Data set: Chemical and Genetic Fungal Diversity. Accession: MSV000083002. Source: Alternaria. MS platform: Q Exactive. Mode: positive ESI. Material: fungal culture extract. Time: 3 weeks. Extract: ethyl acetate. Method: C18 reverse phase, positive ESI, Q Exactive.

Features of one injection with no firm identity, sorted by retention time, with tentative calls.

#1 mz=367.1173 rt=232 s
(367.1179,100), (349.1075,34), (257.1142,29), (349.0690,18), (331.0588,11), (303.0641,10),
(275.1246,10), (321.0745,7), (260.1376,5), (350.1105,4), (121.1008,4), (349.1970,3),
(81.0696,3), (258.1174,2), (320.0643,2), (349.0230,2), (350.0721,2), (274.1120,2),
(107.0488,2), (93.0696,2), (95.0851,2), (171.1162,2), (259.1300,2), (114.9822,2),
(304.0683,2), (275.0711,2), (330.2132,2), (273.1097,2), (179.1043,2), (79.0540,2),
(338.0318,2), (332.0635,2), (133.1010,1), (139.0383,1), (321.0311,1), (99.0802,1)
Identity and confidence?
Composition C21H19O6+; not identified further. A better scan would help confirm this.

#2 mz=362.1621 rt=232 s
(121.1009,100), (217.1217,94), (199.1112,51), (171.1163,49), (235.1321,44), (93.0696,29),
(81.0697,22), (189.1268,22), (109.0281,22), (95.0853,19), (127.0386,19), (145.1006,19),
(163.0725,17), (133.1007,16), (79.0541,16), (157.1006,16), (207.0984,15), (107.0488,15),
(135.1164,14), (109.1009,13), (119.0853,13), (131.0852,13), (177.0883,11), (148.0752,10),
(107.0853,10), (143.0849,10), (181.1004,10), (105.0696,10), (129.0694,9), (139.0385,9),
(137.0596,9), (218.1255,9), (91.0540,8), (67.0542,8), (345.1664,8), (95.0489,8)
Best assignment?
Ranked ion formulas (unconfirmed): C16H28NO6S+ 0.80. Under C16H28NO6S+: peaks explained: 235.1321 C14H19O3+, 217.1217 C14H17O2+, 199.1112 C14H15O+, 189.1268 C13H17O+, 181.1004 C14H13+, 171.1163 C13H15+, 157.1006 C12H13+, 148.0752 C9H10NO+, 145.1006 C11H13+, 143.0849 C11H11+, 139.0385 C7H7O3+, 137.0596 C8H9O2+, 135.1164 C10H15+, 131.0852 C10H11+, 129.0694 C10H9+, 127.0386 C6H7O3+, 119.0853 C9H11+, 109.1009 C8H13+, 109.0281 C6H5O2+, 107.0853 C8H11+, 107.0488 C7H7O+, 105.0696 C8H9+, 95.0853 C7H11+, 95.0489 C6H7O+, 93.0696 C7H9+, 91.0540 C7H7+, 81.0697 C6H9+, 79.0541 C6H7+, 67.0542 C5H7+.

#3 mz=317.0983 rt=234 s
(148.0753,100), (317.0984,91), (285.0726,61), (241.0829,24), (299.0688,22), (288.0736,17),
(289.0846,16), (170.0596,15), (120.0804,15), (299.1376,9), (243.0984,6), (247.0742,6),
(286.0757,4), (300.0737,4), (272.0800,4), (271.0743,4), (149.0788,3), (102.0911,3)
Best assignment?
Mass differences fit CH4O to 285.0726.

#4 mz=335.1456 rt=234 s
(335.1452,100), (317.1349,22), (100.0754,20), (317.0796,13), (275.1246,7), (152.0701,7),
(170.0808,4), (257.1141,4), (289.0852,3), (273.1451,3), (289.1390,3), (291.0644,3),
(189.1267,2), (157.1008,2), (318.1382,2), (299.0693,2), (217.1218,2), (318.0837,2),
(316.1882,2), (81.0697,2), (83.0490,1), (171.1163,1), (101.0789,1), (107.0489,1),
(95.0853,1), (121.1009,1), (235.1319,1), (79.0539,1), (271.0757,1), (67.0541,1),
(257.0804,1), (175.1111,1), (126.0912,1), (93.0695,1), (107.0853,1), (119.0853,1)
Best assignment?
Tentative composition C16H24NaO6+.

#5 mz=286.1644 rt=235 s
(137.1322,100) [C10H17+], (199.0960,94) [C10H15O4+ loss of C4H9NO], (241.1062,90) [C12H17O5+ loss of C2H7N], (181.0854,78) [C10H13O3+], (113.0594,48) [C6H9O2+], (165.1269,36) [C11H17O+],
(95.0853,31) [C7H11+], (268.1899,30), (81.0696,21) [C6H9+], (109.1009,21) [C8H13+], (86.0598,20) [C4H8NO+], (207.1011,16) [C12H15O3+ loss of C2H9NO2],
(223.0957,14) [C12H15O4+ loss of C2H9NO], (104.0703,13) [C4H10NO2+], (198.1120,13) [C10H16NO3+ loss of C4H8O2], (123.0801,12) [C8H11O+], (153.0907,11) [C9H13O2+], (123.1165,11) [C9H15+],
(107.0853,11) [C8H11+], (93.0696,9) [C7H9+], (97.1010,9) [C7H13+], (209.1168,9) [C12H17O3+ loss of C2H7NO2], (251.1260,8), (139.0387,8) [C7H7O3+],
(242.1094,7), (109.0645,7) [C7H9O+], (149.0591,7) [C9H9O2+], (225.1025,7), (69.0333,6) [C4H5O+], (131.0852,6) [C10H11+],
(125.0958,6) [C8H13O+], (69.0697,6) [C5H9+], (191.1061,6) [C12H15O2+ loss of C2H9NO3], (182.0888,6), (145.1009,6) [C11H13+], (111.0800,6) [C7H11O+]
Annotation?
Tentative composition C14H24NO5+. Estimated probability 0.61.

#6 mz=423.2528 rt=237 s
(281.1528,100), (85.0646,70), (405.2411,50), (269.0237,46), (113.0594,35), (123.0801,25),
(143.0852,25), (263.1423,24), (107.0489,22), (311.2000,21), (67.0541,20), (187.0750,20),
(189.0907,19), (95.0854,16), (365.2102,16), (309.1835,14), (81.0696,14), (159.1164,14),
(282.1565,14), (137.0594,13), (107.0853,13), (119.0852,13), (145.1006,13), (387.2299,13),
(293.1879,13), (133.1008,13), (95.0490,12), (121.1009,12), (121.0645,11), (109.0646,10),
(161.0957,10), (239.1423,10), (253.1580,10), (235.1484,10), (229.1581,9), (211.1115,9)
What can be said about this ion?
Ranked ion formulas (unconfirmed): C27H35O4+ 0.68. Under C27H35O4+: assigned ions: 405.2411 C27H33O3+, 387.2299 C27H31O2+, 365.2102 C24H29O3+, 311.2000 C21H27O2+, 309.1835 C21H25O2+, 281.1528 C19H21O2+, 263.1423 C19H19O+, 253.1580 C18H21O+, 239.1423 C17H19O+, 235.1484 C18H19+, 229.1581 C16H21O+, 211.1115 C15H15O+, 189.0907 C12H13O2+, 187.0750 C12H11O2+, 161.0957 C11H13O+, 159.1164 C12H15+, 145.1006 C11H13+, 143.0852 C11H11+, 137.0594 C8H9O2+, 123.0801 C8H11O+, 121.0645 C8H9O+, 119.0852 C9H11+, 113.0594 C6H9O2+, 109.0646 C7H9O+, 107.0853 C8H11+, 107.0489 C7H7O+, 95.0854 C7H11+, 95.0490 C6H7O+, 85.0646 C5H9O+, 81.0696 C6H9+, 67.0541 C5H7+.

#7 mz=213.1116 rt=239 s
(172.0963,100), (163.0749,48) [C10H11O2+ loss of CH6O2], (135.0801,42) [C9H11O+ loss of C2H6O3], (57.0700,38) [C4H9+], (213.1111,38) [C11H17O4+ precursor], (195.1010,37) [C11H15O3+ loss of H2O],
(149.0957,36) [C10H13O+ loss of CH2O2 + H2O], (167.1062,27) [C10H15O2+ loss of CH2O2], (93.0696,26) [C7H9+], (107.0853,23) [C8H11+], (141.0543,23) [C7H9O3+ loss of C4H8O], (177.0905,21) [C11H13O2+ loss of 2 H2O],
(113.0594,20) [C6H9O2+], (121.1009,19), (153.0905,18) [C9H13O2+ loss of C2H4O2], (125.0593,17) [C7H9O2+ loss of C4H8O2], (170.0808,15), (151.1114,13) [C10H15O+ loss of CH2O3],
(85.0646,12) [C5H9O+], (121.0645,12) [C8H9O+ loss of C3H8O3], (86.0962,8), (95.0853,7) [C7H11+], (181.0852,7) [C10H13O3+ loss of CH4O], (81.0697,7) [C6H9+],
(139.0749,6) [C8H11O2+ loss of C3H6O2], (195.0652,6), (140.0339,5), (70.0650,5), (153.0546,5) [C8H9O3+ loss of C3H8O], (135.1162,5) [C10H15+ loss of CH2O4],
(79.0540,4) [C6H7+], (195.1380,4), (69.0698,4) [C5H9+], (109.1009,4) [C8H13+], (111.0801,4) [C7H11O+], (128.0339,4)
What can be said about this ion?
C11H17O4+; most likely C11H16O4 as [M+H]+. No structure assigned. Estimated probability 0.92.

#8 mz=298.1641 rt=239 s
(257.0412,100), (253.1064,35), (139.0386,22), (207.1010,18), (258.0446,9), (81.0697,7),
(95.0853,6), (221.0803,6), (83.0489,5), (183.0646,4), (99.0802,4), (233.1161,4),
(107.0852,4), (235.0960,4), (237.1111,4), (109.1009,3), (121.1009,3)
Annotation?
C15H24NO5+; most likely C15H20O5 as [M+NH4]+. No structure assigned. Much of the strong signal is not assigned to this ion.

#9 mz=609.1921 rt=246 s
(287.0882,100) [C14H16NaO5+], (263.0907,50) [C14H15O5+], (345.0934,28) [C16H18NaO7+], (288.0915,8), (185.0591,5) [C12H9O2+], (160.0876,5),
(231.0646,5) [C13H11O4+], (264.0942,4), (285.0716,3)
What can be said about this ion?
Tentative composition C30H34NaO12+. Estimated probability 0.57.

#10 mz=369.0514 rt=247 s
(351.0406,100) [C20H12ClO4+ loss of H2O], (369.0513,29) [C20H14ClO5+ precursor], (325.0251,14) [C18H10ClO4+ loss of C2H4O], (323.0457,13) [C19H12ClO3+ loss of CH2O2], (352.0439,12), (333.0300,8) [C20H10ClO3+ loss of 2 H2O],
(315.0642,4) [C20H11O4+ loss of H3ClO]
What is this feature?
C20H14ClO5+; most likely C20H13ClO5 as [M+H]+. No structure assigned. Estimated probability 0.75.
Possible structures for C20H13ClO5 [M+H]+ (probability): Altertromin B, O=C1C=Cc2c3c4c(c(O)ccc4c4ccc(O)c1c24)C(O)C(Cl)C3O, p=0.22 | none of these, p=0.78

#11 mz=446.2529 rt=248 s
(107.0489,100) [C7H7O+], (168.1015,47) [C9H14NO2+], (159.1164,27) [C12H15+], (133.0645,18) [C9H9O+], (201.1270,16) [C14H17O+], (282.1328,14) [C14H20NO5+],
(123.0800,12) [C8H11O+], (173.1320,12) [C13H17+], (145.1009,11) [C11H13+], (264.1223,10) [C14H18NO4+], (427.2825,10), (109.0645,10) [C7H9O+],
(410.2311,8) [C25H32NO4+ loss of 2 H2O], (157.1008,8) [C12H13+], (194.0807,7) [C10H12NO3+], (121.1009,7), (197.1321,7) [C15H17+], (290.1375,7) [C16H20NO4+],
(119.0852,7) [C9H11+], (243.1371,6) [C16H19O2+], (125.0959,6) [C8H13O+], (107.0852,6) [C8H11+], (150.0907,6) [C9H12NO+], (392.2211,6) [C25H30NO3+ loss of 3 H2O],
(105.0695,6) [C8H9+], (352.1890,6) [C22H26NO3+ loss of C3H10O3], (95.0853,6) [C7H11+], (409.2741,5), (215.1424,5) [C15H19O+], (151.0749,5) [C9H11O2+],
(108.0521,5), (85.0645,5) [C5H9O+], (133.1009,5), (97.0646,5) [C6H9O+], (113.0594,5) [C6H9O2+], (292.1537,5) [C16H22NO4+]
Identity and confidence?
C25H36NO6+; most likely C25H35NO6 as [M+H]+. No structure assigned. Estimated probability 0.78.

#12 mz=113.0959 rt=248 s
(57.0336,100) [C3H5O+ loss of C4H8], (69.0334,85) [C4H5O+ loss of C3H8], (113.0957,30) [C7H13O+ precursor], (67.0542,24) [C5H7+ loss of C2H6O], (96.0806,18), (95.0853,13) [C7H11+ loss of H2O],
(69.0698,13) [C5H9+ loss of C2H4O], (79.0540,8) [C6H7+ loss of CH6O], (70.0650,6), (70.0284,6), (71.0490,5) [C4H7O+ loss of C3H6], (55.0543,5) [C4H7+ loss of C3H6O],
(95.0490,4), (68.0494,4), (93.0697,3), (96.0077,3)
What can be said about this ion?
C7H13O+; most likely C7H12O as [M+H]+. No structure assigned. Estimated probability 0.83.

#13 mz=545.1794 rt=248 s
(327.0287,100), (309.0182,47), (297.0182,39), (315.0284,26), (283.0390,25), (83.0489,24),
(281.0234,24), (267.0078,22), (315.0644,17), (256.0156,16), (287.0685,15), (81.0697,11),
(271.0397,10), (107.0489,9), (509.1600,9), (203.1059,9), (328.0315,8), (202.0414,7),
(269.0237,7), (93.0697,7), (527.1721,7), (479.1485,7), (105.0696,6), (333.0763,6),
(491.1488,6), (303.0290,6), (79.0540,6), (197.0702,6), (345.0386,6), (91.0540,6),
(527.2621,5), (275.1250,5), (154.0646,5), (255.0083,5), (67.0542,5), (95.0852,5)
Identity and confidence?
Fragments with one fitting formula: 107.0489 C7H7O+, 105.0696 C8H9+, 93.0697 C7H9+, 91.0540 C7H7+, 83.0489 C5H7O+, 81.0697 C6H9+, 79.0540 C6H7+.

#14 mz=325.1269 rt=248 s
(139.0386,100) [C7H7O3+], (265.1064,79) [C14H17O5+ loss of C2H4O2], (283.1168,41) [C14H19O6+ loss of C2H2O], (221.1166,36) [C13H17O3+], (247.0958,30) [C14H15O4+ loss of C2H6O3], (83.0489,28) [C5H7O+],
(219.1010,19) [C13H15O3+], (81.0697,19) [C6H9+], (205.0854,18) [C12H13O3+], (325.1290,15) [C16H21O7+ precursor], (95.0853,13) [C7H11+], (123.0801,13) [C8H11O+],
(233.1168,12) [C14H17O3+ loss of C2H4O4], (151.0385,12) [C8H7O3+], (111.0438,11) [C6H7O2+], (237.1116,11) [C13H17O4+ loss of C3H4O3], (109.0281,10) [C6H5O2+], (177.0541,9) [C10H9O3+],
(191.1062,9) [C12H15O2+], (159.0800,9) [C11H11O+], (203.1061,9) [C13H15O2+], (99.0439,8) [C5H7O2+], (179.1060,7) [C11H15O2+], (119.0852,7) [C9H11+],
(161.0956,7) [C11H13O+], (266.1092,7), (187.0750,7) [C12H11O2+], (135.0438,6) [C8H7O2+], (131.0853,6) [C10H11+], (175.1113,5) [C12H15O+],
(153.0541,5) [C8H9O3+], (177.0903,5) [C11H13O2+], (133.1009,5), (74.0963,4), (105.0696,4) [C8H9+], (187.1110,4) [C13H15O+]
Which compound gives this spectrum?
C16H21O7+; most likely C16H20O7 as [M+H]+. No structure assigned. Estimated probability 0.85.

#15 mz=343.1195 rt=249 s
(155.0334,100) [C7H7O4+], (81.0697,97) [C6H9+], (109.0281,56) [C6H5O2+], (233.1167,52) [C14H17O3+], (123.0801,49) [C8H11O+], (95.0853,39) [C7H11+],
(251.1271,32) [C14H19O4+ loss of C2H4O2S], (111.0438,31) [C6H7O2+], (99.0438,28) [C5H7O2+], (153.0542,23) [C8H9O3+], (179.1062,19) [C11H15O2+], (165.0541,18) [C9H9O3+],
(127.0386,17) [C6H7O3+], (119.0852,15) [C9H11+], (183.0648,14) [C9H11O4+], (205.1219,12) [C13H17O2+], (139.0386,11) [C7H7O3+], (137.0958,10) [C9H13O+],
(297.1202,9), (325.1105,9) [C16H21O5S+ loss of H2O], (201.0210,9) [C8H9O4S+], (187.1113,9) [C13H15O+], (79.0540,8) [C6H7+], (215.1062,8) [C14H15O2+],
(67.0542,7) [C5H7+], (99.0074,7) [C4H3O3+], (93.0697,7) [C7H9+], (137.0594,7) [C8H9O2+], (299.0940,7) [C14H19O5S+ loss of C2H4O], (151.0386,7) [C8H7O3+],
(161.0956,7) [C11H13O+], (133.1009,6), (107.0488,6) [C7H7O+], (83.0489,6) [C5H7O+], (91.0540,6) [C7H7+], (81.0334,6) [C5H5O+]
Best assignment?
C16H23O6S+; most likely C16H22O6S as [M+H]+. No structure assigned. Estimated probability 0.84.
